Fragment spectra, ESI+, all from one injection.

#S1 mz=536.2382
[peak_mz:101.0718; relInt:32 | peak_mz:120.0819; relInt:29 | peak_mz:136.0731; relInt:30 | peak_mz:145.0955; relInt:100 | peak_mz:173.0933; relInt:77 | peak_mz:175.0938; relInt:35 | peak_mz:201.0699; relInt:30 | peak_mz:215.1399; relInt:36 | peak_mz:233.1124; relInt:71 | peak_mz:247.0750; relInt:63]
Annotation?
No formula scored well. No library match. Eluted at 189 s.

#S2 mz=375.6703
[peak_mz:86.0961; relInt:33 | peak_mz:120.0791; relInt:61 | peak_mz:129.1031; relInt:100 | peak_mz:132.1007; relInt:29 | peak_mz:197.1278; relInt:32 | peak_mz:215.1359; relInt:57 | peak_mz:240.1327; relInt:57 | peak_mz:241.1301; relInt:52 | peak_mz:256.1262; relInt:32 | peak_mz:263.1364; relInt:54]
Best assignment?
Low-mass fragments fit 86.0961 C5H12N+. No formula scored well. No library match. Eluted at 189 s.

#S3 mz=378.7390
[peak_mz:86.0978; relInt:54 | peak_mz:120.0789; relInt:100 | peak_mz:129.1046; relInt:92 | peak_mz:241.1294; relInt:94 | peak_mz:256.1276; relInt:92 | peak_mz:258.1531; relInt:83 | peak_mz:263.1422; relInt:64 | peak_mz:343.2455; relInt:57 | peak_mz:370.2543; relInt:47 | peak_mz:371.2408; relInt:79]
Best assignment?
No formula scored well. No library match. Eluted at 189 s.

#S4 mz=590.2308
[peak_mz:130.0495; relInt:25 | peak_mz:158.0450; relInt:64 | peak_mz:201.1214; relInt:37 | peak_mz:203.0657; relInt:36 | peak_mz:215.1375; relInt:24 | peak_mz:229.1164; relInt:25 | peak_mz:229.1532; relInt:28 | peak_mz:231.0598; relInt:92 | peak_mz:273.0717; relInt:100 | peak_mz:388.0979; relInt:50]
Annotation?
Low-mass fragments fit 130.0495 C5H8NO3+. No formula scored well. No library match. Eluted at 189 s.

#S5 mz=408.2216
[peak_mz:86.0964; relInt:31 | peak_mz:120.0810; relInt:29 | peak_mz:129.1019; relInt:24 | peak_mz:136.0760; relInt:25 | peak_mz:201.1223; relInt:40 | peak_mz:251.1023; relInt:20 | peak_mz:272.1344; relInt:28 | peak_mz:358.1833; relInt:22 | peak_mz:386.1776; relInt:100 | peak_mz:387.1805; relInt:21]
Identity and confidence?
Low-mass fragments fit 136.0760 C8H10NO+, 129.1019 C6H13N2O+, 120.0810 C8H10N+, 86.0964 C5H12N+. No formula scored well. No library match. Eluted at 190 s.

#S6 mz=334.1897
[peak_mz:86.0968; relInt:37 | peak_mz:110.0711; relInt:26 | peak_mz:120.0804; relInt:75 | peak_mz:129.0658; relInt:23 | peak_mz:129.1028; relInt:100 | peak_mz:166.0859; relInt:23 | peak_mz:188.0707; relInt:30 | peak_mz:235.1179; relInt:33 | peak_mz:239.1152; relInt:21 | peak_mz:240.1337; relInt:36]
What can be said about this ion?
Low-mass fragments fit 129.0658 C5H9N2O2+, 120.0804 C8H10N+, 110.0711 C5H8N3+, 86.0968 C5H12N+. No formula scored well. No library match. Eluted at 191 s.

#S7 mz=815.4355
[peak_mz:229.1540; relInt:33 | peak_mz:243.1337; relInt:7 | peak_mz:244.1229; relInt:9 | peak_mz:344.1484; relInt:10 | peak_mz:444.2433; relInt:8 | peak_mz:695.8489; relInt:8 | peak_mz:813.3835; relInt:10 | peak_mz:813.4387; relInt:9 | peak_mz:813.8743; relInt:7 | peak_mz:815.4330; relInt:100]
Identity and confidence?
No formula scored well. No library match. Eluted at 191 s.

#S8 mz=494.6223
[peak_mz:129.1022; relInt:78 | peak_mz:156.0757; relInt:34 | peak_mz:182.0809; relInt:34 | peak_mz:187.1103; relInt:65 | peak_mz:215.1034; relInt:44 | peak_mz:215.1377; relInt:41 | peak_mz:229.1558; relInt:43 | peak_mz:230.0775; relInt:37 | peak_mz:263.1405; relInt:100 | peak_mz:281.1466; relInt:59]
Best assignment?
Low-mass fragments fit 129.1022 C6H13N2O+. No formula scored well. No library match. Eluted at 191 s.

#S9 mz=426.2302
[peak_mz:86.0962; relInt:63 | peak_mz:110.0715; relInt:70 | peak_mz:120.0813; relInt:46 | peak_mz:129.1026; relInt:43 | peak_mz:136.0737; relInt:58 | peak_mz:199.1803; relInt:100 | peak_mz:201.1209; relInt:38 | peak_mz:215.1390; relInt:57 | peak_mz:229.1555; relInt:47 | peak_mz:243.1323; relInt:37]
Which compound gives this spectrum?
Low-mass fragments fit 86.0962 C5H12N+. No formula scored well. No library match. Eluted at 192 s.

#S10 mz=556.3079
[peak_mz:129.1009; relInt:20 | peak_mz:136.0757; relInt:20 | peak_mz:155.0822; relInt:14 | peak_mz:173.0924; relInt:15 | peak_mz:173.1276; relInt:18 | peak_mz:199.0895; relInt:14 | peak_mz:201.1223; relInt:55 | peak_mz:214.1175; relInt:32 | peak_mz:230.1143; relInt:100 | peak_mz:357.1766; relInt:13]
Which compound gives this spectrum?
Low-mass fragments fit 136.0757 C8H10NO+. No formula scored well. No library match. Eluted at 192 s.

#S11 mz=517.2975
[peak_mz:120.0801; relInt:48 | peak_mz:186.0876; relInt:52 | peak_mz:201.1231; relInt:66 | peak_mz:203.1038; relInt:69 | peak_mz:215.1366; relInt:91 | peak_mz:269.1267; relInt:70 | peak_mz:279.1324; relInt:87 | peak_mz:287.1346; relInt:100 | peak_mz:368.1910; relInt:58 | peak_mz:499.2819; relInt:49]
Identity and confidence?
C22H41N6O8+; most likely C22H40N6O8 as [M+H]+. No structure assigned. This scan alone may not settle the call. Eluted at 192 s.
Fragment ions: 120.0801 C8H10N+; 186.0876 C7H12N3O3+; 201.1231 C9H17N2O3+; 203.1038 C9H11N6+; 279.1324 C14H19N2O4+; 287.1346 C11H19N4O5+; 368.1910 C16H26N5O5+

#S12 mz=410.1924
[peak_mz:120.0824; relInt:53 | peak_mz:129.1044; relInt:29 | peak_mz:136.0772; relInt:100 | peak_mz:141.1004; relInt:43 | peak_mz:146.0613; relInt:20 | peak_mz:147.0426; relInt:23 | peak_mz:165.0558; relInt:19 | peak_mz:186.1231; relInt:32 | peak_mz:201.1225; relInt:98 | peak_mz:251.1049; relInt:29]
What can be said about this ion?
The ion is C19H28N3O7+. This scan alone may not settle the call. Eluted at 193 s.

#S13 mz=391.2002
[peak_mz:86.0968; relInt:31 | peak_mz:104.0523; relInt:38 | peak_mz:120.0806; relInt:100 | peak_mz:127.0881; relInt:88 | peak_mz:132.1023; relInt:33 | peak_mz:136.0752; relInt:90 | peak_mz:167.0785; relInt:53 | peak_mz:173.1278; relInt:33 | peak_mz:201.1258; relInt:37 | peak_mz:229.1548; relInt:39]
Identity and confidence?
C16H31N4O5S+; most likely C16H30N4O5S as [M+H]+. No structure assigned. This scan alone may not settle the call. Eluted at 194 s.
Fragment ions: 86.0968 C5H12N+; 104.0523 C4H10NS+; 120.0806 C8H10N+; 132.1023 C6H14NO2+; 136.0752 C8H10NO+; 173.1278 C8H17N2O2+; 201.1258 C12H15N3+•; 229.1548 C11H21N2O3+

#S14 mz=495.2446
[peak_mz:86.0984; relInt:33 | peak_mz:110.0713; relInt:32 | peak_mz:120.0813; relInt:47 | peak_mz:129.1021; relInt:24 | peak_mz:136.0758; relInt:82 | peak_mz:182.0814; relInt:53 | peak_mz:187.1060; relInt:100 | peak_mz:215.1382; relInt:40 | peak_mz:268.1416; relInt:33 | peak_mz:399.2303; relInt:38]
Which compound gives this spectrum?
Tentative composition C23H35N4O8+. The call may need more than this one scan. Eluted at 194 s.
Fragment ions: 110.0713 C5H8N3+; 120.0813 C8H10N+; 129.1021 C6H13N2O+; 136.0758 C8H10NO+; 182.0814 C9H12NO3+; 215.1382 C10H19N2O3+; 268.1416 C13H20N2O4+•

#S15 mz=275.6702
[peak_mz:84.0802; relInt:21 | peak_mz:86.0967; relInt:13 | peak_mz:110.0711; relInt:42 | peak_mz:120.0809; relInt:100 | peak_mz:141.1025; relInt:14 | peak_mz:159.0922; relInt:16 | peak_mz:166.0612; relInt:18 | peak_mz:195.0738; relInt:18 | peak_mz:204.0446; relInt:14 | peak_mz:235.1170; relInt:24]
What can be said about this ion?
No formula scored well. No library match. Eluted at 195 s.

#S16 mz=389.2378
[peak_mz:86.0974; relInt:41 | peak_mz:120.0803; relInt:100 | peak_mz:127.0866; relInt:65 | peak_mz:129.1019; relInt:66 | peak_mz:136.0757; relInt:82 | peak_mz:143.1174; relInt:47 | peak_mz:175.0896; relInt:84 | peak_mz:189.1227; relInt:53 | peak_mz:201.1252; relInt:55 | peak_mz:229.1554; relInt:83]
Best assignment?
Low-mass fragments fit 143.1174 C7H15N2O+, 136.0757 C8H10NO+, 129.1019 C6H13N2O+, 127.0866 C6H11N2O+, 120.0803 C8H10N+. No formula scored well. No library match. Eluted at 195 s.

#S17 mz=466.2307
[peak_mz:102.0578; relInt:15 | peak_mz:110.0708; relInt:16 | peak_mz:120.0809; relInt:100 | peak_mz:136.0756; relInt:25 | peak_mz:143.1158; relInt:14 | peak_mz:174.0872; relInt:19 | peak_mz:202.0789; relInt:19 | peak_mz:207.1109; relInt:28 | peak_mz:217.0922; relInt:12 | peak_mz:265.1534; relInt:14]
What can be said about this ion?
C21H32N5O7+; most likely C21H31N5O7 as [M+H]+. No structure assigned. Eluted at 196 s.
Possible structures for C21H31N5O7 [M+H]+ (probability): CC(C)C(NC(=O)C(Cc1ccccc1)NC(=O)C(CO)NC(=O)C(N)CC(N)=O)C(=O)O (in silico), p=0.15; something else, p=0.85
Fragment ions: 110.0708 C5H8N3+; 120.0809 C8H10N+; 136.0756 C8H10NO+; 174.0872 C6H12N3O3+; 207.1109 C9H13N5O+•; 217.0922 C7H13N4O4+; 265.1534 C14H21N2O3+

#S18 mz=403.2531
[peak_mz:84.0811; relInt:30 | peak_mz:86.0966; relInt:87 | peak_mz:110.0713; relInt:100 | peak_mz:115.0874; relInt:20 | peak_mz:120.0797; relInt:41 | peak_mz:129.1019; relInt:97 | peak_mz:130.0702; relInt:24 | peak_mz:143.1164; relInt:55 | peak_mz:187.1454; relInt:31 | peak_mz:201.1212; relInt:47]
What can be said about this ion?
Low-mass fragments fit 129.1019 C6H13N2O+, 110.0713 C5H8N3+, 86.0966 C5H12N+, 84.0811 C5H10N+. No formula scored well. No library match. Eluted at 196 s.

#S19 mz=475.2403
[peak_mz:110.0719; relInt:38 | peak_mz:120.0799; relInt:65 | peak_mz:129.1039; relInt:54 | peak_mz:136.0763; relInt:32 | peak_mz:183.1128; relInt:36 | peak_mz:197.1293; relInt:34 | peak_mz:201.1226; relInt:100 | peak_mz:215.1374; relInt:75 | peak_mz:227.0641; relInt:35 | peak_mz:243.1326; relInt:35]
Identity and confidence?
Low-mass fragments fit 120.0799 C8H10N+. No formula scored well. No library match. Eluted at 196 s.

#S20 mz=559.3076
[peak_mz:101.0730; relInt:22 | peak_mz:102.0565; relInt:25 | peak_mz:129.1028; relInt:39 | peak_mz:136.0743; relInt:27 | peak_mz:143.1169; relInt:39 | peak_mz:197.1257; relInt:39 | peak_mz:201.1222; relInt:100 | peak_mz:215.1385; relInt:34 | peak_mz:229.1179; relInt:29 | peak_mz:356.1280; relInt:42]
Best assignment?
Tentative composition C24H43N6O9+. This scan alone may not settle the call. Eluted at 197 s.
Fragment ions: 129.1028 C6H13N2O+; 136.0743 C6H8N4+•; 143.1169 C7H15N2O+; 197.1257 C8H15N5O+•; 201.1222 C9H17N2O3+; 215.1385 C10H19N2O3+; 229.1179 C10H17N2O4+

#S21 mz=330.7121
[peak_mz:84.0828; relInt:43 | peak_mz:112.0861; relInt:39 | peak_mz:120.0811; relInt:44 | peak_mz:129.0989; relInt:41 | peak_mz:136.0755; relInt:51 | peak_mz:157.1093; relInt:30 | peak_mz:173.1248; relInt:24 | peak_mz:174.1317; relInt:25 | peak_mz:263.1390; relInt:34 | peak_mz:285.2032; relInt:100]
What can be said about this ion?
Low-mass fragments fit 120.0811 C8H10N+, 112.0861 C5H10N3+. No formula scored well. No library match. Eluted at 197 s.

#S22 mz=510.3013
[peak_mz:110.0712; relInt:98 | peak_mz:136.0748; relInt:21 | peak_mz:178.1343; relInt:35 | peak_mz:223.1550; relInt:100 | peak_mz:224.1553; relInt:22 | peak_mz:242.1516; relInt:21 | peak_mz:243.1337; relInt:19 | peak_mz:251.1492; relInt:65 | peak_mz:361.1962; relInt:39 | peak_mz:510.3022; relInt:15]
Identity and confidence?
C23H40N7O6+; most likely C23H39N7O6 as [M+H]+. No structure assigned. Eluted at 197 s.
Fragment ions: 110.0712 C5H8N3+; 136.0748 C8H10NO+; 178.1343 C10H16N3+; 223.1550 C11H19N4O+; 224.1553 C17H20+•; 361.1962 C17H25N6O3+; 510.3022 C23H40N7O6+ (precursor)

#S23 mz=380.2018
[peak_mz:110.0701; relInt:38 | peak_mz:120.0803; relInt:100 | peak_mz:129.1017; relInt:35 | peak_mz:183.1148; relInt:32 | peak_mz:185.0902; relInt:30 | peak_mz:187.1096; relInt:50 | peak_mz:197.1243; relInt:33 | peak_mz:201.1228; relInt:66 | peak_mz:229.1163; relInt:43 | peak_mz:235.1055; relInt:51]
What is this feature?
Low-mass fragments fit 129.1017 C6H13N2O+, 120.0803 C8H10N+. No formula scored well. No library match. Eluted at 198 s.

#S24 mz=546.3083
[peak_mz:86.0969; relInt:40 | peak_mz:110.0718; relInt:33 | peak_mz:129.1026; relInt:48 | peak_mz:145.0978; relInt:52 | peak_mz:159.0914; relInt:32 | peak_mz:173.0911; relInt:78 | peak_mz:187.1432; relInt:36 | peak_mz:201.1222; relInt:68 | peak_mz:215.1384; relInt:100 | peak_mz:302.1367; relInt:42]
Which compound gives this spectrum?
Low-mass fragments fit 173.0911 C7H13N2O3+, 159.0914 C10H11N2+, 86.0969 C5H12N+. No formula scored well. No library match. Eluted at 198 s.

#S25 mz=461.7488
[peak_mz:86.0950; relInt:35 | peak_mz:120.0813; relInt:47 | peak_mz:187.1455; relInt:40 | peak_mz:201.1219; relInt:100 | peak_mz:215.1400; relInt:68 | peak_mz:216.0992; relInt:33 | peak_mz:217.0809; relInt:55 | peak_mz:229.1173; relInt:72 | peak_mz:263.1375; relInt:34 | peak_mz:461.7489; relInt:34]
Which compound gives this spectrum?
No formula scored well. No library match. Eluted at 199 s.

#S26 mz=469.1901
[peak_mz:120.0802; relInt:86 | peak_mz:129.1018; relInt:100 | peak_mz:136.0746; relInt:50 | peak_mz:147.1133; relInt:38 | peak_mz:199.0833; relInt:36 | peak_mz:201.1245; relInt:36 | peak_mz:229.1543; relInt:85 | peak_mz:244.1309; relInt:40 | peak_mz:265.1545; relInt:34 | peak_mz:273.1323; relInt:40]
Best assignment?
Low-mass fragments fit 129.1018 C6H13N2O+, 120.0802 C8H10N+. No formula scored well. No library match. Eluted at 199 s.

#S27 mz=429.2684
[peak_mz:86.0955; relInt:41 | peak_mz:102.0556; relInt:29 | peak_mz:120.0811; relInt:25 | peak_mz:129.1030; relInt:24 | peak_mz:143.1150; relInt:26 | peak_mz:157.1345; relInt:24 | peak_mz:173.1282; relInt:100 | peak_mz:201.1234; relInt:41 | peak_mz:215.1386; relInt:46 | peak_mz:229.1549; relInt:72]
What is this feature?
Tentative composition C20H37N4O6+. This scan alone may not settle the call. Eluted at 199 s.
Fragment ions: 86.0955 C5H12N+; 102.0556 C4H8NO2+; 120.0811 C8H10N+; 173.1282 C8H17N2O2+; 201.1234 C9H17N2O3+; 215.1386 C10H19N2O3+; 229.1549 C11H21N2O3+

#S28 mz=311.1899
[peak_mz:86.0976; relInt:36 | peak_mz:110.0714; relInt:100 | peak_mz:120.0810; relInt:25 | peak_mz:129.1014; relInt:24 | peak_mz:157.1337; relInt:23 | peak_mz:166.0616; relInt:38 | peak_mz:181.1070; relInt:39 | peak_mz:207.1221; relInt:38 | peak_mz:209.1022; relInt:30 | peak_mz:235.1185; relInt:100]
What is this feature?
Low-mass fragments fit 157.1337 C8H17N2O+, 120.0810 C8H10N+. No formula scored well. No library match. Eluted at 200 s.

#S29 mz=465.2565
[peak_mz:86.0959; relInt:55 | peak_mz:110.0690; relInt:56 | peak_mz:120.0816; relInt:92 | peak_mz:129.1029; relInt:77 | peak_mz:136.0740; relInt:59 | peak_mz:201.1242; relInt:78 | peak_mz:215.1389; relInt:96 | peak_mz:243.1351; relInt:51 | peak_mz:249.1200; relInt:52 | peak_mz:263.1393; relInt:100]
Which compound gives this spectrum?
Low-mass fragments fit 86.0959 C5H12N+. No formula scored well. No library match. Eluted at 200 s.

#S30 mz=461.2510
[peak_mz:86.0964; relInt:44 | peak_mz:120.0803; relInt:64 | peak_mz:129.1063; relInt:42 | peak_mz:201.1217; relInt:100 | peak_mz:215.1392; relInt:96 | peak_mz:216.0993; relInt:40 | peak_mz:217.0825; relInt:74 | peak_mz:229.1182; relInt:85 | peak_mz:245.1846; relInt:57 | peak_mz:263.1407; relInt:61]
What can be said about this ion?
Low-mass fragments fit 120.0803 C8H10N+, 86.0964 C5H12N+. No formula scored well. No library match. Eluted at 200 s.

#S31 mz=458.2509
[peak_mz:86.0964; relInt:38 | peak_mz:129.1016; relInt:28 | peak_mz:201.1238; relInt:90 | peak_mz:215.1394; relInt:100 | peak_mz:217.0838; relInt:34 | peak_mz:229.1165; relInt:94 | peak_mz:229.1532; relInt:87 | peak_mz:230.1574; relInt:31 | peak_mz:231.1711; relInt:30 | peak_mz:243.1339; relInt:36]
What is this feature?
Tentative composition C22H32N7O4+. The call may need more than this one scan. Eluted at 201 s.
Possible structures for C22H31N7O4 [M+H]+ (probability): NC(N)=NCCCC(N)C(=O)NC(Cc1c[nH]c2ccccc12)C(=O)N1CCCC1C(=O)O, p=0.38; something else, p=0.62
Fragment ions: 86.0964 C5H12N+; 129.1016 C6H13N2O+; 201.1238 C9H17N2O3+; 215.1394 C10H19N2O3+; 217.0838 C11H11N3O2+•; 229.1165 C8H15N5O3+•; 229.1532 C11H21N2O3+

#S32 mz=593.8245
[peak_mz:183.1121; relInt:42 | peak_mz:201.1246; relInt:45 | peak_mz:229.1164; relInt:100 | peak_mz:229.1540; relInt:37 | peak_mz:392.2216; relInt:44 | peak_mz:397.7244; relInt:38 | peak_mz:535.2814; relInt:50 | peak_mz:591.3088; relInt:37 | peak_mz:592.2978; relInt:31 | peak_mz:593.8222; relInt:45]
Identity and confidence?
No formula scored well. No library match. Eluted at 202 s.

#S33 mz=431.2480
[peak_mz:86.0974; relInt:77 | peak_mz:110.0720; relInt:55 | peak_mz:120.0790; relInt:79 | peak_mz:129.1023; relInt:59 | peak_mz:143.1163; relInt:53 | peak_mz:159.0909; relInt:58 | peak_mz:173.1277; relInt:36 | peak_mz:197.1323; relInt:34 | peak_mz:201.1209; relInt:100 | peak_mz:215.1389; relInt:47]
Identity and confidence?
Low-mass fragments fit 159.0909 C10H11N2+, 129.1023 C6H13N2O+. No formula scored well. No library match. Eluted at 202 s.

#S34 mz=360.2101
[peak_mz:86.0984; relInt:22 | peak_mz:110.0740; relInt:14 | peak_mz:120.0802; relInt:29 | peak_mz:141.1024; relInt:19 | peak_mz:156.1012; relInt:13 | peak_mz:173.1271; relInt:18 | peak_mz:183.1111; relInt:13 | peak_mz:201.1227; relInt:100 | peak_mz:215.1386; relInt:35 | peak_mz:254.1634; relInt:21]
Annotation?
Low-mass fragments fit 156.1012 C8H14NO2+, 141.1024 C7H13N2O+, 120.0802 C8H10N+. No formula scored well. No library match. Eluted at 202 s.

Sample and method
Organism or sample type: Homo sapiens
MS platform: maXis
Material: sputum
Method: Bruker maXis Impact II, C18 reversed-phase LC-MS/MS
Extract: ethyl acetate and methanol
Clinical group: cystic fibrosis
Data set: Longitudinal CF Sputum Samples
